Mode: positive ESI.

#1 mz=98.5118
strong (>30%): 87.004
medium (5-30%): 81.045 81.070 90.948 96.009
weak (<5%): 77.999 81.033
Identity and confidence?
Unknown. RT = 3.6 min

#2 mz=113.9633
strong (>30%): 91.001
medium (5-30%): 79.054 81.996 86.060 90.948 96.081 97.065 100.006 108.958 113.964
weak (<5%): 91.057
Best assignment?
Unassigned. RT = 3.7 min

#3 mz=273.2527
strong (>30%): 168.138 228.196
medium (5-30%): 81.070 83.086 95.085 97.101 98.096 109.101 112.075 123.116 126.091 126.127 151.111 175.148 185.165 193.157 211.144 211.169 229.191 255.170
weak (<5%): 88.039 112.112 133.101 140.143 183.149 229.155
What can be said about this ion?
Mass differences fit C2H7N to 228.196. Low-mass fragments fit 126.127 C8H16N+, 123.116 C9H15+, 98.096 C6H12N+, 97.101 C7H13+, 83.086 C6H11+. RT = 3.7 min

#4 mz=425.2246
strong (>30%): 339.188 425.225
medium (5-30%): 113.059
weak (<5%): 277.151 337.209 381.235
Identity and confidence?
C19H34N2NaO7+; most likely C19H34N2O7 as [M+Na]+. No structure assigned. Likely class: Carboxylic acids and derivatives. Confidence 0.88. RT = 3.7 min.
Annotated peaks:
113.059 C6H9O2+
337.209 C16H30N2NaO4+ (loss of C3H4O3)
339.188 C15H28N2NaO5+ (loss of C4H6O2)
381.235 C18H34N2NaO5+ (loss of CO2)
425.225 C19H34N2NaO7+ (precursor)
Possible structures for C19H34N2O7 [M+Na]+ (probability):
C=C(C)C(=O)OCCOC(=O)NCC(C)(C)CC(C)CCNC(=O)OCCO, p=0.11
C=C(C)C(=O)OCCOC(=O)NCCC(C)CC(C)(C)CNC(=O)OCCO, p=0.09
C=C(C)C(=O)OCCOC(=O)NCC(C)CC(C)(C)CCNC(=O)OCCO (in silico), p=0.07
C=C(C)C(=O)OCCOC(=O)NCCC(C)(C)CC(C)CNC(=O)OCCO (in silico), p=0.06
something else, p=0.67

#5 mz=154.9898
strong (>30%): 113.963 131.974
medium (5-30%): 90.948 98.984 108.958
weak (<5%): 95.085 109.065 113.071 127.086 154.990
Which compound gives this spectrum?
Likely inorganic or metal-containing ion. Confidence 0.80. RT = 3.8 min

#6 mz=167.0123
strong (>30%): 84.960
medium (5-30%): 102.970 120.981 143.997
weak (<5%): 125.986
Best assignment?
Likely inorganic or metal-containing ion. Confidence 0.80. RT = 3.8 min

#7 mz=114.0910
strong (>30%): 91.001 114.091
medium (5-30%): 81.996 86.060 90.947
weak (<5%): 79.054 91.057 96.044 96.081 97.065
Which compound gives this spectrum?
Composition C6H12NO+; not identified further. RT = 3.9 min

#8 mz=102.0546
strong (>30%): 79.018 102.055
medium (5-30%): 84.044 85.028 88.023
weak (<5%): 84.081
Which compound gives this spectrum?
C4H8NO2+; most likely C4H7NO2 as [M+H]+. No structure assigned. RT = 3.9 min

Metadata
Source: Homo sapiens
Acquired on: Q Exactive
Sample: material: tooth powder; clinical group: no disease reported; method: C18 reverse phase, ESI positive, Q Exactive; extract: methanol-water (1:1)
Dataset: phase2 1000 teeth
